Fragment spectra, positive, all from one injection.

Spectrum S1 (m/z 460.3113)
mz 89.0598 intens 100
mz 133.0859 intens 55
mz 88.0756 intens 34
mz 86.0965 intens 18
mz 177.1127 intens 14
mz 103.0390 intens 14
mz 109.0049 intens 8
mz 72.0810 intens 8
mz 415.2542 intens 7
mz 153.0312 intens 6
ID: Ion formula probably C20H46NO10+. Class: Organooxygen compounds. RT 2.4 min.
Assigned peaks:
m/z 415.2542 C18H39O10+ loss of C2H7N
m/z 103.0390 C4H7O3+
m/z 89.0598 C4H9O2+

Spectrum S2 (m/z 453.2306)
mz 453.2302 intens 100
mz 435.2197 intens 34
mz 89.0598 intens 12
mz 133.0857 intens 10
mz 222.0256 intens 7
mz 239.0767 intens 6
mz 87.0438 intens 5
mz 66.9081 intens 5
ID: Precursor loses H2O to 435.2197. Low-mass fragments fit 89.0598 C4H9O2+, 87.0438 C4H7O2+. RT 2.4 min.

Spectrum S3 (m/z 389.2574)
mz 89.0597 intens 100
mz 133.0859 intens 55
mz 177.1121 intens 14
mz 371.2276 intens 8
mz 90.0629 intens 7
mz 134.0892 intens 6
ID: Likely Octaethylene glycol, OCCOCCOCCOCCOCCOCCOCCOCCO (C16H34O9, [M+NH4]+). The selected precursor is its M+1 isotope peak. RT 2.4 min.

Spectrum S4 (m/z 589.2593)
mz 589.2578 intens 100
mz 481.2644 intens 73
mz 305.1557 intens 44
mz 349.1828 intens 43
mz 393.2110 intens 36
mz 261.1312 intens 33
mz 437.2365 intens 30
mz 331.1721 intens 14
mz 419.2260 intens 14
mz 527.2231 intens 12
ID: Not annotated. RT 2.4 min.

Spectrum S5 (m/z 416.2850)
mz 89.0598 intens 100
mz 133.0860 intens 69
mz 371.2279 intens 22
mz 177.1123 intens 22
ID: C18H42NO9+; most likely C18H38O9 as [M+NH4]+. No structure assigned. RT 2.4 min.
Assigned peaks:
m/z 371.2279 C16H35O9+ loss of C2H7N
m/z 89.0598 C4H9O2+
Chance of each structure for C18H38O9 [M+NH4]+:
3,6,9,12,15,18,21,24-octaoxahexacosan-1-ol, CCOCCOCCOCCOCCOCCOCCOCCOCCO 0.41
not listed 0.59

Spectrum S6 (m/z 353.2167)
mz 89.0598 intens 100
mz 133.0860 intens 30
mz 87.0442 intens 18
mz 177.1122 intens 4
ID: Composition C16H33O8+; not identified further. RT 2.5 min.
Assigned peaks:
m/z 89.0598 C4H9O2+
m/z 87.0442 C4H7O2+
Chance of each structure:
Octaethylene glycol, OCCOCCOCCOCCOCCOCCOCCOCCO as [M+H-H2O]+ 0.40
1,4,7,10,13,16,19,22-octaoxacyclotetracosane, C1COCCOCCOCCOCCOCCOCCOCCO1 as [M+H]+ 0.39
not listed 0.21

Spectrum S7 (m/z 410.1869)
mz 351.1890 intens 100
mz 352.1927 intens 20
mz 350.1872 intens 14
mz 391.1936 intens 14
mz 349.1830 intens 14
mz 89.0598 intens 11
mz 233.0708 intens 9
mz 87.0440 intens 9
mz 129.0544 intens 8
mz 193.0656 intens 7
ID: Low-mass fragments fit 129.0544 C6H9O3+, 89.0598 C4H9O2+, 87.0440 C4H7O2+. RT 2.5 min.

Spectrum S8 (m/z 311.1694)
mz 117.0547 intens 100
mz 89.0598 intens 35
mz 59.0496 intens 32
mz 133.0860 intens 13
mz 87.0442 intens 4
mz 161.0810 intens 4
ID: [M+H]+ of C13H26O8; best candidate, uncertain: COC(=O)COCCOCCOCCOCCOCCO. RT 2.5 min.
Assigned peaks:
m/z 161.0810 C7H13O4+ loss of C6H14O4
m/z 117.0547 C5H9O3+ loss of C8H18O5
m/z 89.0598 C4H9O2+
m/z 87.0442 C4H7O2+
m/z 59.0496 C3H7O+
Chance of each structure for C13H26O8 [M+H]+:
COC(=O)COCCOCCOCCOCCOCCO 0.64
not listed 0.36

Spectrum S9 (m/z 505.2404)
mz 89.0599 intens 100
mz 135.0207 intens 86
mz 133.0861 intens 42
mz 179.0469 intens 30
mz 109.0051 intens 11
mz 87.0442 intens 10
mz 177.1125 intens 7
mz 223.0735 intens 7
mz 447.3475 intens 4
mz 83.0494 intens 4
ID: Ion formula probably C20H42O12P+. This ion alone may not settle the call. RT 2.5 min.
Assigned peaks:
m/z 223.0735 C8H16O5P+
m/z 179.0469 C6H12O4P+
m/z 135.0207 C4H8O3P+
m/z 109.0051 C2H6O3P+
m/z 89.0599 C4H9O2+
m/z 87.0442 C4H7O2+
m/z 83.0494 C5H7O+

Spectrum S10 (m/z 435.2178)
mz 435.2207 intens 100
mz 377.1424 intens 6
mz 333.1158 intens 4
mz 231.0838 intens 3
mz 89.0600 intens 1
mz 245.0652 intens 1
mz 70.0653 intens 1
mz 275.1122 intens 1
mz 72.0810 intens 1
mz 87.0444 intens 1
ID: Low-mass fragments fit 89.0600 C4H9O2+, 87.0444 C4H7O2+, 72.0810 C4H10N+, 70.0653 C4H8N+. RT 2.5 min.

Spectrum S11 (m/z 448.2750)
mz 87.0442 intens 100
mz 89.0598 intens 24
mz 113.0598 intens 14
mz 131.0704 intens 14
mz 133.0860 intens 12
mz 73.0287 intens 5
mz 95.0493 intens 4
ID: Ion formula probably C18H42NO11+. RT 2.5 min.
Assigned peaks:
m/z 131.0704 C6H11O3+
m/z 113.0598 C6H9O2+
m/z 95.0493 C6H7O+
m/z 89.0598 C4H9O2+
m/z 87.0442 C4H7O2+
m/z 73.0287 C3H5O2+

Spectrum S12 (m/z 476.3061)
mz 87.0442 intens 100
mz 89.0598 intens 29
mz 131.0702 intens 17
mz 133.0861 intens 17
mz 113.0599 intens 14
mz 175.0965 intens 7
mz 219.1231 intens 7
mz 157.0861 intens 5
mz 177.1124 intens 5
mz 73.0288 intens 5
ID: Likely decaethylene glycol, OCCOCCOCCOCCOCCOCCOCCOCCOCCOCCO (C20H42O11, [M+NH4]+). Class: Organooxygen compounds. RT 2.5 min.
Assigned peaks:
m/z 219.1231 C10H19O5+
m/z 175.0965 C8H15O4+
m/z 157.0861 C8H13O3+
m/z 131.0702 C6H11O3+
m/z 113.0599 C6H9O2+
m/z 89.0598 C4H9O2+ from *CCOCCO
m/z 87.0442 C4H7O2+
m/z 73.0288 C3H5O2+
Chance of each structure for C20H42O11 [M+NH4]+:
decaethylene glycol, OCCOCCOCCOCCOCCOCCOCCOCCOCCOCCO 0.73
COC(COCCOCCOCCOCCOCCOCCOCCOCCO)OC 0.03
not listed 0.24

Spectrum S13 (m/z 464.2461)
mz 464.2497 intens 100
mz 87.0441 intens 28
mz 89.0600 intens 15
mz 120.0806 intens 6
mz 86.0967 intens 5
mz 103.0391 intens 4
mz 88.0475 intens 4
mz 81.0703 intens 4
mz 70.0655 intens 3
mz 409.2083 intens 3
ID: Low-mass fragments fit 120.0806 C8H10N+, 103.0391 C4H7O3+, 89.0600 C4H9O2+, 87.0441 C4H7O2+, 86.0967 C5H12N+, 81.0703 C6H9+, 70.0655 C4H8N+. RT 2.5 min.

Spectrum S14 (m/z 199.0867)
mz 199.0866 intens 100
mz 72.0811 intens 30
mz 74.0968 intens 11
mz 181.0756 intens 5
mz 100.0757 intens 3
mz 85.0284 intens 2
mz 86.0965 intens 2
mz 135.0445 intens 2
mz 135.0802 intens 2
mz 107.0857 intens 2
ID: C12H11N2O+; most likely C12H10N2O as [M+H]+. No structure assigned. RT 2.5 min.

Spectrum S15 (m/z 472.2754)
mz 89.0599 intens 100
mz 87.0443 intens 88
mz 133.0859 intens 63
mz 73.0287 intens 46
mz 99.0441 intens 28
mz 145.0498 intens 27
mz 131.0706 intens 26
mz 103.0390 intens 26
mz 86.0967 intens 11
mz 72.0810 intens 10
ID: C20H42NO11+; most likely C20H38O11 as [M+NH4]+. No structure assigned. A better scan would help confirm this. RT 2.5 min.
Assigned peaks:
m/z 145.0498 C6H9O4+
m/z 131.0706 C6H11O3+
m/z 103.0390 C4H7O3+
m/z 99.0441 C5H7O2+
m/z 89.0599 C4H9O2+
m/z 87.0443 C4H7O2+
m/z 73.0287 C3H5O2+

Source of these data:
Organism: Homo sapiens
Acquired on: Q Exactive
Extract: 50% methanol
Method: C18 RP-UHPLC Q Exactive positive
Material: feces
Swab type: S1
Dataset: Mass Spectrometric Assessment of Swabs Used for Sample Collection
Keywords: Swab, metabolomics, GNPS, feces
